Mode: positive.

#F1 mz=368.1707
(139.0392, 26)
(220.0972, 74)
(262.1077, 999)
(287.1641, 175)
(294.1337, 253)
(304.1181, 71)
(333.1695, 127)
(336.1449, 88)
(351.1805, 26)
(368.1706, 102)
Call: Not annotated. RT = 422 s

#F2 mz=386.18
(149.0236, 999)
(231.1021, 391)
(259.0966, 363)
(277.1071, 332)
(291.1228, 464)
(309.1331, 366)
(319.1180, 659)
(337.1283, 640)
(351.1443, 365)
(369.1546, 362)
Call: No confident match or formula. RT = 427 s

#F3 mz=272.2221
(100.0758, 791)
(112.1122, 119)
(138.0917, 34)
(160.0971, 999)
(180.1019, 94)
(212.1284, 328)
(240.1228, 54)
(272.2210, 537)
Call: Fragments with one fitting formula: 160.0971 C7H14NO3+, 112.1122 C7H14N+, 100.0758 C5H10NO+. RT = 431 s

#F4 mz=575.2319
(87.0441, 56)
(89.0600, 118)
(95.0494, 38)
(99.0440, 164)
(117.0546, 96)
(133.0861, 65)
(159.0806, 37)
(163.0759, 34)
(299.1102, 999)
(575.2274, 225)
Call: Fragments with one fitting formula: 133.0861 C6H13O3+, 117.0546 C5H9O3+, 89.0600 C4H9O2+, 87.0441 C4H7O2+. RT = 432 s

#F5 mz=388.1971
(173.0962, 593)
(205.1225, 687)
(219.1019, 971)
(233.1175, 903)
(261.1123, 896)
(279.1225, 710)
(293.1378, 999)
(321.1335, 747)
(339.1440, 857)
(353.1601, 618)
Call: No annotation. RT = 448 s

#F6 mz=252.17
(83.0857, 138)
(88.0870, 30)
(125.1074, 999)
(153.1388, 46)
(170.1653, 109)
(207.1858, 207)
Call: Fragments with one fitting formula: 170.1653 C9H20N3+, 125.1074 C7H13N2+, 83.0857 C6H11+. RT = 449 s

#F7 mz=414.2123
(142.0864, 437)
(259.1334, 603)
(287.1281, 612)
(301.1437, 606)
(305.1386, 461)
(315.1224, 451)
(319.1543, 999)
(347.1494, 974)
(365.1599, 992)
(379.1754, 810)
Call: Fragments with one fitting formula: 142.0864 C7H12NO2+. RT = 452 s

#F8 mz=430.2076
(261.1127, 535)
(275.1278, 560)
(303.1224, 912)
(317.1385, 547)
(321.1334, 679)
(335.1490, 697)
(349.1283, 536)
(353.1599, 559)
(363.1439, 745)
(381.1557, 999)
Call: No annotation. RT = 454 s

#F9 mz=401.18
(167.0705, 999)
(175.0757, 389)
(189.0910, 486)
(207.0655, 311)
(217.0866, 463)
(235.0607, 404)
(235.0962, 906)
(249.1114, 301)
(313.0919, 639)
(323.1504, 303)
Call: No confident match or formula. RT = 460 s

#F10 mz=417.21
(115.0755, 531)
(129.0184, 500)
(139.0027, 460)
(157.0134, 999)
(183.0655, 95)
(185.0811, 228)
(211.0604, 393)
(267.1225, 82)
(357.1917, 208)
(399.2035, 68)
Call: Fragments with one fitting formula: 115.0755 C6H11O2+. RT = 462 s

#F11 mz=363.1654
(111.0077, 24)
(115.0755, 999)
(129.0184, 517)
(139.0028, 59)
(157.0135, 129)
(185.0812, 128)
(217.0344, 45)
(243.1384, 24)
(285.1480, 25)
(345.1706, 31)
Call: Fragments with one fitting formula: 157.0135 C6H5O5+, 115.0755 C6H11O2+. RT = 464 s

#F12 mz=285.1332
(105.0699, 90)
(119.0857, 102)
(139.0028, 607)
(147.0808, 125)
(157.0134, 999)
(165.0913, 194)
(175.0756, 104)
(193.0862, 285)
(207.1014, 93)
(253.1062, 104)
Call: Fragments with one fitting formula: 119.0857 C9H11+, 105.0699 C8H9+. RT = 464 s

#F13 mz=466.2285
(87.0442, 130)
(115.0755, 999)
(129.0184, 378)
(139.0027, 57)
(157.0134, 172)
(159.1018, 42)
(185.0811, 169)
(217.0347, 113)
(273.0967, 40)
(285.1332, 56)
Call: Fragments with one fitting formula: 115.0755 C6H11O2+, 87.0442 C4H7O2+. RT = 467 s

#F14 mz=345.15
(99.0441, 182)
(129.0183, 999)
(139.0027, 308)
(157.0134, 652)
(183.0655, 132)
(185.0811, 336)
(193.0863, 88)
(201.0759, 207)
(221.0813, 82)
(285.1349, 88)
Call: Fragments with one fitting formula: 99.0441 C5H7O2+. RT = 469 s

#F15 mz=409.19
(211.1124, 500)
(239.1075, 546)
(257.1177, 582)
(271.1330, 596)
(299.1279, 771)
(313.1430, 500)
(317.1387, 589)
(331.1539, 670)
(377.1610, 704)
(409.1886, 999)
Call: Reads as calcium adduct ion (CaC17H36NO5Cl+). RT = 469 s

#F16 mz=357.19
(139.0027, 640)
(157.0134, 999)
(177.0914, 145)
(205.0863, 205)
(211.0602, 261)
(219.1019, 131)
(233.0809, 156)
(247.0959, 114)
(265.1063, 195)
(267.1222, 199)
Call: No confident match or formula. RT = 486 s

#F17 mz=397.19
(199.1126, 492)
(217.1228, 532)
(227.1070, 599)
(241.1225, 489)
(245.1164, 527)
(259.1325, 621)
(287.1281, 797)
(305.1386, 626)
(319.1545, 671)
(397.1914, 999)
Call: Reads as calcium adduct ion (CaC16H36NO5Cl+). RT = 492 s

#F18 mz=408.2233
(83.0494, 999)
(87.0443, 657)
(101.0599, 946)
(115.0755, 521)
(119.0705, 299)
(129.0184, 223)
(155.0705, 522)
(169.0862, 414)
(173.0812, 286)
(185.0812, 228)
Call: Fragments with one fitting formula: 155.0705 C8H11O3+, 115.0755 C6H11O2+, 101.0599 C5H9O2+, 87.0443 C4H7O2+, 83.0494 C5H7O+. RT = 493 s

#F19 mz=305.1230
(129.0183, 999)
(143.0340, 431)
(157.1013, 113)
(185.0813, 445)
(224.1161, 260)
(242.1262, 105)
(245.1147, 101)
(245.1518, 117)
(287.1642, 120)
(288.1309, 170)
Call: Unassigned. RT = 495 s

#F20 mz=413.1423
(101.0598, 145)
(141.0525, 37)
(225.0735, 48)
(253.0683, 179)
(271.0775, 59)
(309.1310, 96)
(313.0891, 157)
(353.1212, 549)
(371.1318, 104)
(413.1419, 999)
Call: Fragments with one fitting formula: 101.0598 C5H9O2+. RT = 496 s

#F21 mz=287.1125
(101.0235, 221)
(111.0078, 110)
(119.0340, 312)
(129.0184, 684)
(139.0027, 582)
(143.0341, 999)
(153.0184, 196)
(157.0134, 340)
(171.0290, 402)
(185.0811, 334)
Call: Fragments with one fitting formula: 111.0078 C5H3O3+, 101.0235 C4H5O3+. RT = 505 s

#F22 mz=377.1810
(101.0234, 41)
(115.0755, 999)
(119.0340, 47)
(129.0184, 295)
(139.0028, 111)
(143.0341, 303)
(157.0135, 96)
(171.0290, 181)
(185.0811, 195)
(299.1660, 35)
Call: Fragments with one fitting formula: 157.0135 C6H5O5+, 115.0755 C6H11O2+. RT = 510 s

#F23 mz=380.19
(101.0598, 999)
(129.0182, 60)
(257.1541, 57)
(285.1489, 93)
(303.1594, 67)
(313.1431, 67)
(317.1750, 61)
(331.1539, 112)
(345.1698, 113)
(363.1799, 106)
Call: Fragments with one fitting formula: 101.0598 C5H9O2+. RT = 512 s

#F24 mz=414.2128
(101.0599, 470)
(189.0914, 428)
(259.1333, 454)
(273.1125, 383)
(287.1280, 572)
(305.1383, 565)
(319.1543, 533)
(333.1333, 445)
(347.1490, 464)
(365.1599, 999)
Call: Fragments with one fitting formula: 101.0599 C5H9O2+. RT = 520 s

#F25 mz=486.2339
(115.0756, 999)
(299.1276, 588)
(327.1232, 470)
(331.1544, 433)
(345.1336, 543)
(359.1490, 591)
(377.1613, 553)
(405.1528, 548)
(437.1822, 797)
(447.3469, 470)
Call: Fragments with one fitting formula: 115.0756 C6H11O2+. RT = 522 s

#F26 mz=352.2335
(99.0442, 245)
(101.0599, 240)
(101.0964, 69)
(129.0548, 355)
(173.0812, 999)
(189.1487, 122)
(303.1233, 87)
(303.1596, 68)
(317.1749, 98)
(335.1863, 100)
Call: Fragments with one fitting formula: 129.0548 C6H9O3+, 101.0964 C6H13O+, 101.0599 C5H9O2+, 99.0442 C5H7O2+. RT = 524 s

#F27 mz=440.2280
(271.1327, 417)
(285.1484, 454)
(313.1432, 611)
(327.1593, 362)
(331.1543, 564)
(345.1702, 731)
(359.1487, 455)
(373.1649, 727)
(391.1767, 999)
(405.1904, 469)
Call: Not annotated. RT = 525 s

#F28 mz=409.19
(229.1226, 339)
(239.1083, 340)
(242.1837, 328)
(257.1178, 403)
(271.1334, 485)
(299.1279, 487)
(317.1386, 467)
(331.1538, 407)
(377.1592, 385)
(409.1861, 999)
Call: Reads as calcium adduct ion (CaC17H36NO5Cl+). RT = 525 s

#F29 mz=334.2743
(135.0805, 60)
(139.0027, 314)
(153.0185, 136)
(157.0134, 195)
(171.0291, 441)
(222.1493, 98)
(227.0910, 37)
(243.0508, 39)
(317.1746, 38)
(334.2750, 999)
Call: Fragments with one fitting formula: 135.0805 C9H11O+. RT = 527 s

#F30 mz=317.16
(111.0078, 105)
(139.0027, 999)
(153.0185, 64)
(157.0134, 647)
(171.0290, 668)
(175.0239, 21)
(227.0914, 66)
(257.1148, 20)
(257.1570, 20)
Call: Fragments with one fitting formula: 111.0078 C5H3O3+. RT = 530 s

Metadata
Species named by the depositors: Coral reef
Material: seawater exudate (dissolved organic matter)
Setting: coral reef, Mo'orea (mesocosm incubation)
Dataset: IIN - Coral Reef Metabolites Moorea
Tags: GNPS, iin, coral reef, Moorea
Repository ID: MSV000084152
